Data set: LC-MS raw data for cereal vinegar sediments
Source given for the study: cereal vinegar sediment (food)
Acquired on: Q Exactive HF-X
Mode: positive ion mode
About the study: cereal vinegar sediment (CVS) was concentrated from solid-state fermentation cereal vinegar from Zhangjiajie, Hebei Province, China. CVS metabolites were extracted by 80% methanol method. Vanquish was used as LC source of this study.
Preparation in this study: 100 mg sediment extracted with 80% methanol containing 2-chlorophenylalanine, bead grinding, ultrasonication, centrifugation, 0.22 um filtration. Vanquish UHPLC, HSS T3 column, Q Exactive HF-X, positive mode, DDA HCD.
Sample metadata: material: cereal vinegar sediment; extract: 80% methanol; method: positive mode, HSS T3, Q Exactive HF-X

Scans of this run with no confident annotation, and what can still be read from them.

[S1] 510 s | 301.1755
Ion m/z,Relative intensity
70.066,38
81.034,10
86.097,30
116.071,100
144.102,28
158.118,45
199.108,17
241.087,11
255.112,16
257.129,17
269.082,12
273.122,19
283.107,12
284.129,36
Ion C14H25N2O5+, likely [M+H]+ of C14H24N2O5; structure open. Class: Carboxylic acids and derivatives. Estimated probability 0.76.
Annotated peaks: 255.112 = C12H17NO5+•; 199.108 = C9H15N2O3+; 158.118 = C8H16NO2+; 144.102 = C7H14NO2+; 116.071 = C5H10NO2+; 86.097 = C5H12N+; 81.034 = C5H5O+; 70.066 = C4H8N+

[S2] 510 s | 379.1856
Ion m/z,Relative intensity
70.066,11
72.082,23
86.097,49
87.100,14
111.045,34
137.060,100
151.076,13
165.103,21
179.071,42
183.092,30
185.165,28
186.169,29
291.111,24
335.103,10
Formula candidates: C19H27N2O6+ (83% of fragment height). Small ions: 165.103 C9H13N2O+, 111.045 C6H7O2+, 86.097 C5H12N+, 72.082 C4H10N+, 70.066 C4H8N+. Often a marker: 86.097 (leucine or isoleucine immonium); isomers are possible.

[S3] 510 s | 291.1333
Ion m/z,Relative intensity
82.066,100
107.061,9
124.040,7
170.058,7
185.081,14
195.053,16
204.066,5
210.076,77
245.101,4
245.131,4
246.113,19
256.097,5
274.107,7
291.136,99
Tentative composition C15H19N2O4+. This scan alone may not settle the call. Estimated probability 0.74.
Annotated peaks: 291.136 = C15H19N2O4+ precursor; 246.113 = C14H16NO3+ loss of CH3NO; 210.076 = C10H12NO4+ loss of C5H7N; 204.066 = C11H10NO3+ loss of C4H9NO; 195.053 = C9H9NO4+•; 185.081 = C9H13O4+; 124.040 = C6H6NO2+; 107.061 = C6H7N2+; 82.066 = C5H8N+

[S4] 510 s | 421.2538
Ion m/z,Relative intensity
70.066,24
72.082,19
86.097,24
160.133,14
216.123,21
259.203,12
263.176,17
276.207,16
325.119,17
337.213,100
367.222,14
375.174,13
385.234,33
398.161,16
Ion C19H37N2O8+, likely [M+H]+ of C19H36N2O8; structure open. Estimated probability 0.75.
Annotated peaks: 385.234 = C19H33N2O6+ loss of 2 H2O; 337.213 = C18H29N2O4+ loss of CH8O4; 259.203 = C13H27N2O3+; 216.123 = C10H18NO4+; 160.133 = C8H18NO2+; 86.097 = C5H12N+; 72.082 = C4H10N+; 70.066 = C4H8N+

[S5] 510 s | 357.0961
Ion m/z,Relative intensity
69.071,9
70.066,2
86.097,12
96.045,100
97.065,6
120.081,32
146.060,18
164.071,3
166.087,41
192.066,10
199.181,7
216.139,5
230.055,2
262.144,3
Small ions: 146.060 C9H8NO+, 120.081 C8H10N+, 97.065 C6H9O+, 96.045 C5H6NO+, 86.097 C5H12N+, 69.071 C5H9+. Often a marker: 120.081 (phenylalanine immonium); isomers are possible.

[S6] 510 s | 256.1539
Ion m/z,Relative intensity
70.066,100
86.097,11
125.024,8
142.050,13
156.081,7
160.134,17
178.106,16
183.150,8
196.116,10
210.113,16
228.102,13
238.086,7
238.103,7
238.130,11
Tentative composition C13H22NO4+. This ion alone may not settle the call. Estimated probability 0.80.
Annotated peaks: 210.113 = C11H16NO3+ loss of C2H6O; 160.134 = C8H18NO2+ loss of C5H4O2; 156.081 = C11H10N+; 142.050 = C6H8NO3+; 125.024 = C6H5O3+; 86.097 = C5H12N+; 70.066 = C4H8N+

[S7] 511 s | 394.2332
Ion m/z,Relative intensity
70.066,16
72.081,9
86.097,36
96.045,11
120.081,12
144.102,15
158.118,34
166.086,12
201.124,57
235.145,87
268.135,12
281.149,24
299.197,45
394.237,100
Tentative composition C20H32N3O5+. Estimated probability 0.84.
Annotated peaks: 394.237 = C20H32N3O5+ precursor; 299.197 = C15H27N2O4+ loss of C5H5NO; 268.135 = C17H18NO2+; 235.145 = C13H19N2O2+; 201.124 = C9H17N2O3+; 166.086 = C9H12NO2+; 158.118 = C8H16NO2+; 144.102 = C7H14NO2+; 120.081 = C8H10N+; 96.045 = C5H6NO+; 86.097 = C5H12N+; 72.081 = C4H10N+; 70.066 = C4H8N+

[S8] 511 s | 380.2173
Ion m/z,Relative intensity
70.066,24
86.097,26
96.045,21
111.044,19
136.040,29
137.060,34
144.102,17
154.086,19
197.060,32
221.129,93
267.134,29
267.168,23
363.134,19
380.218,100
Formula candidates: C19H30N3O5+ (68% of fragment height). Small ions: 144.102 C7H14NO2+, 111.044 C6H7O2+, 96.045 C5H6NO+, 86.097 C5H12N+, 70.066 C4H8N+. Often a marker: 86.097 (leucine or isoleucine immonium), 70.066 (proline immonium); isomers are possible.

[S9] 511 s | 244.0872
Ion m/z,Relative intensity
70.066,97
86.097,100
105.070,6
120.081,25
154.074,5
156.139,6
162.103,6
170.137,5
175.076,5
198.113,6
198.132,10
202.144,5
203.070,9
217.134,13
Small ions: 105.070 C8H9+, 86.097 C5H12N+, 70.066 C4H8N+. Often a marker: 86.097 (leucine or isoleucine immonium), 70.066 (proline immonium); isomers are possible.

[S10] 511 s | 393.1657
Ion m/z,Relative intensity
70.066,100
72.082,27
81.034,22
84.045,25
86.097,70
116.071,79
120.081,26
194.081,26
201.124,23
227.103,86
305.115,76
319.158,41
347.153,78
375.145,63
Ion C19H25N2O7+, likely [M+H]+ of C19H24N2O7; structure open. This scan alone may not settle the call. Estimated probability 0.73.
Annotated peaks: 305.115 = C15H17N2O5+ loss of C4H8O2; 227.103 = C10H15N2O4+; 201.124 = C9H17N2O3+; 194.081 = C10H12NO3+; 120.081 = C8H10N+; 116.071 = C5H10NO2+; 86.097 = C5H12N+; 84.045 = C4H6NO+; 81.034 = C5H5O+; 72.082 = C4H10N+; 70.066 = C4H8N+

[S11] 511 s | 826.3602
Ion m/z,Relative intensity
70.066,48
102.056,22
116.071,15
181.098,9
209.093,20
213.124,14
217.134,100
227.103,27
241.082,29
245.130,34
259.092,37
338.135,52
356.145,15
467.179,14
Small ions: 116.071 C5H10NO2+, 102.056 C4H8NO2+, 70.066 C4H8N+. Often a marker: 70.066 (proline immonium); isomers are possible.

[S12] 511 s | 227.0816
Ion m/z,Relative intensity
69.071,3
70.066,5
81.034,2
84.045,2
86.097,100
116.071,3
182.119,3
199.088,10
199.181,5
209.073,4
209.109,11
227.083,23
Tentative composition C13H11N2O2+. This scan alone may not settle the call. Some main peaks are unassigned, so the spectrum may be mixed.

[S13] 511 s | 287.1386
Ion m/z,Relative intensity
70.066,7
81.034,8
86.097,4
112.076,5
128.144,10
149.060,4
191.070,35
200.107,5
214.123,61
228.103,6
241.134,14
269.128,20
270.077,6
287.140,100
Ion C16H19N2O3+, likely [M+H]+ of C16H18N2O3; structure open. Estimated probability 0.84.
Annotated peaks: 287.140 = C16H19N2O3+ precursor; 228.103 = C14H14NO2+ loss of C2H5NO; 214.123 = C14H16NO+ loss of C2H3NO2; 191.070 = C11H11O3+ loss of C5H8N2; 149.060 = C9H9O2+; 112.076 = C6H10NO+; 86.097 = C5H12N+; 81.034 = C5H5O+; 70.066 = C4H8N+

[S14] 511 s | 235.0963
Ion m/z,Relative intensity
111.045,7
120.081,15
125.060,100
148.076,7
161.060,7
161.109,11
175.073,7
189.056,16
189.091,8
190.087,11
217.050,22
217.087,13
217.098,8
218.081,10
Formula candidates: C13H15O4+ (42% of fragment height). If right, neutral C13H14O4, [M+H]+. If C13H15O4+: fragment formulas: 217.087 C13H13O3+, 189.091 C12H13O2+, 189.056 C11H9O3+, 161.060 C10H9O2+, 125.060 C7H9O2+, 111.045 C6H7O2+. Mass differences fit H2O to 217.087, C2H6O to 189.056.

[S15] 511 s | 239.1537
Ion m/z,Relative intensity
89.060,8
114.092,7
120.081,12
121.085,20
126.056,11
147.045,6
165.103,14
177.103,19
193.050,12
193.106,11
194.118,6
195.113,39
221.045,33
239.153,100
Small ions: 120.081 C8H10N+, 89.060 C4H9O2+. Often a marker: 120.081 (phenylalanine immonium), 89.060 (polyethylene glycol unit); isomers are possible.

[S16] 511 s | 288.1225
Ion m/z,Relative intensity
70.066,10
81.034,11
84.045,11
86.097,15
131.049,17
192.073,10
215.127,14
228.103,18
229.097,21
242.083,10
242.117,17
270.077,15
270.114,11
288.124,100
Tentative composition C16H18NO4+. Estimated probability 0.85.
Annotated peaks: 288.124 = C16H18NO4+ precursor; 270.114 = C16H16NO3+ loss of H2O; 242.083 = C14H12NO3+ loss of C2H6O; 228.103 = C14H14NO2+ loss of C2H4O2; 131.049 = C9H7O+; 86.097 = C5H12N+; 84.045 = C4H6NO+; 81.034 = C5H5O+; 70.066 = C4H8N+
Chance of each structure for C16H17NO4 [M+H]+: Noroxymorphone, O=C1CCC2(O)C3Cc4ccc(O)c5c4C2(CCN3)C1O5, p=31%; CCOC(=O)c1ccc2c(c1)C1C=CCC1C(C(=O)O)N2, p=8%; other, p=61%

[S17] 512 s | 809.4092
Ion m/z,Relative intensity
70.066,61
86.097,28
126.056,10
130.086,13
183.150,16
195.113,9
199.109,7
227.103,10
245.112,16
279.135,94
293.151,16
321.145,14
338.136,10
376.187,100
Small ions: 130.086 C6H12NO2+, 126.056 C6H8NO2+, 86.097 C5H12N+, 70.066 C4H8N+. Often a marker: 86.097 (leucine or isoleucine immonium), 70.066 (proline immonium); isomers are possible.

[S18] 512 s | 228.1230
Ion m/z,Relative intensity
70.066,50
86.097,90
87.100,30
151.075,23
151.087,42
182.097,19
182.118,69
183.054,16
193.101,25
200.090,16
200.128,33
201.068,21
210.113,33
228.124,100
Ion C11H18NO4+, likely [M+H]+ of C11H17NO4; structure open. Class: Carboxylic acids and derivatives. Estimated probability 0.85.
Annotated peaks: 228.124 = C11H18NO4+ precursor; 210.113 = C11H16NO3+ loss of H2O; 182.118 = C10H16NO2+ loss of CH2O2; 151.075 = C9H11O2+ loss of C2H7NO2; 86.097 = C5H12N+; 70.066 = C4H8N+

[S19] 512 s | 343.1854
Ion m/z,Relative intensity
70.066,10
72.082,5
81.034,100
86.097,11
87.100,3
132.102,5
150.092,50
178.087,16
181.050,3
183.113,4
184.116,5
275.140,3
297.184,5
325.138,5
Ion C16H27N2O6+, likely [M+H]+ of C16H26N2O6; structure open. This scan alone may not settle the call. Estimated probability 0.77.
Annotated peaks: 178.087 = C10H12NO2+; 150.092 = C9H12NO+; 132.102 = C6H14NO2+; 86.097 = C5H12N+; 81.034 = C5H5O+; 72.082 = C4H10N+; 70.066 = C4H8N+

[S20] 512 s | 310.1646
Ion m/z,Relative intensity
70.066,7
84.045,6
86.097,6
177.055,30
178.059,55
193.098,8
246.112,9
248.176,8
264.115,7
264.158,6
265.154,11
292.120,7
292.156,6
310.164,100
Mass differences fit H2O to 292.156. Small ions: 86.097 C5H12N+, 84.045 C4H6NO+.

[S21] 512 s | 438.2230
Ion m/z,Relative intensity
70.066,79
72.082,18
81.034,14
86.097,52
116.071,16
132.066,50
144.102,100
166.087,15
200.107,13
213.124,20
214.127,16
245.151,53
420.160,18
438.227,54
Tentative composition C21H32N3O7+. Estimated probability 0.57.
Annotated peaks: 438.227 = C21H32N3O7+ precursor; 245.151 = C11H21N2O4+; 213.124 = C10H17N2O3+; 200.107 = C13H14NO+; 166.087 = C9H12NO2+; 144.102 = C7H14NO2+; 132.066 = C5H10NO3+; 116.071 = C5H10NO2+; 86.097 = C5H12N+; 81.034 = C5H5O+; 72.082 = C4H10N+; 70.066 = C4H8N+

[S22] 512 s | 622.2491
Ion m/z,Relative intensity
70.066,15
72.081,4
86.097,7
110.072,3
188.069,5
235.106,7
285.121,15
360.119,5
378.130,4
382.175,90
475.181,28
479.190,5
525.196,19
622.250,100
Small ions: 86.097 C5H12N+, 70.066 C4H8N+. Often a marker: 70.066 (proline immonium); isomers are possible.

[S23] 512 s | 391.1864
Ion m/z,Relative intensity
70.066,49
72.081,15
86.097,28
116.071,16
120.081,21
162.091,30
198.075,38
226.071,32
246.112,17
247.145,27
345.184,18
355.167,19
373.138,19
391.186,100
Tentative composition C20H27N2O6+. Estimated probability 0.57.
Annotated peaks: 391.186 = C20H27N2O6+ precursor; 355.167 = C20H23N2O4+ loss of 2 H2O; 345.184 = C19H25N2O4+ loss of CH2O2; 247.145 = C14H19N2O2+; 120.081 = C8H10N+; 116.071 = C5H10NO2+; 86.097 = C5H12N+; 72.081 = C4H10N+; 70.066 = C4H8N+

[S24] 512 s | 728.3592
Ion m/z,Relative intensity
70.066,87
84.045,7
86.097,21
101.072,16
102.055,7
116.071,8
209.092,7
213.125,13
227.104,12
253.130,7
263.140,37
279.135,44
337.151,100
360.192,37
Small ions: 116.071 C5H10NO2+, 102.055 C4H8NO2+, 101.072 C4H9N2O+, 86.097 C5H12N+, 84.045 C4H6NO+, 70.066 C4H8N+. Often a marker: 86.097 (leucine or isoleucine immonium), 70.066 (proline immonium); isomers are possible.

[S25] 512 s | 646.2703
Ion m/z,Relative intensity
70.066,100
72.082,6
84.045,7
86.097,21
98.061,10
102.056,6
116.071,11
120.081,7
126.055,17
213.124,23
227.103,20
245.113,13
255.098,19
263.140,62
Small ions: 126.055 C6H8NO2+, 120.081 C8H10N+, 116.071 C5H10NO2+, 102.056 C4H8NO2+, 98.061 C5H8NO+, 86.097 C5H12N+, 84.045 C4H6NO+, 72.082 C4H10N+, 70.066 C4H8N+. Often a marker: 86.097 (leucine or isoleucine immonium), 70.066 (proline immonium); isomers are possible.

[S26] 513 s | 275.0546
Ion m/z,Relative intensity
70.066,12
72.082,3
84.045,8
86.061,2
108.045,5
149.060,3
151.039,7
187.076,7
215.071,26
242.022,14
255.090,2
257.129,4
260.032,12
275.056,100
Probably not a sample metabolite as such: calcium adduct ion, CaC8H15N2O6+. Estimated probability 0.61.

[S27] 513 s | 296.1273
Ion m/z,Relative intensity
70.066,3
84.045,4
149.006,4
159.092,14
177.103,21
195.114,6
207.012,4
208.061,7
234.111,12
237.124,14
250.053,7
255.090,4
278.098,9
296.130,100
Small ions: 159.092 C10H11N2+, 84.045 C4H6NO+, 70.066 C4H8N+. Often a marker: 159.092 (tryptophan immonium), 84.045 (glutamate or glutamine fragment), 70.066 (proline immonium); isomers are possible.

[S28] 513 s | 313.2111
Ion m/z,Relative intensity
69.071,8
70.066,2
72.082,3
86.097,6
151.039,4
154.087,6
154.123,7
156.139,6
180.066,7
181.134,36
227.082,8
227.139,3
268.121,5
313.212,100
Tentative composition C16H29N2O4+. Estimated probability 0.56.
Annotated peaks: 313.212 = C16H29N2O4+ precursor; 227.139 = C11H19N2O3+ loss of C5H10O; 181.134 = C10H17N2O+; 156.139 = C9H18NO+; 154.123 = C9H16NO+; 154.087 = C8H12NO2+; 151.039 = C8H7O3+; 86.097 = C5H12N+; 72.082 = C4H10N+; 70.066 = C4H8N+; 69.071 = C5H9+

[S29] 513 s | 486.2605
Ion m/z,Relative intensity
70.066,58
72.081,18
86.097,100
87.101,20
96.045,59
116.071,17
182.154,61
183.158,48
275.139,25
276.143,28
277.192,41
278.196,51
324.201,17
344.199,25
Small ions: 116.071 C5H10NO2+, 96.045 C5H6NO+, 86.097 C5H12N+, 72.081 C4H10N+, 70.066 C4H8N+. Often a marker: 86.097 (leucine or isoleucine immonium), 70.066 (proline immonium); isomers are possible.
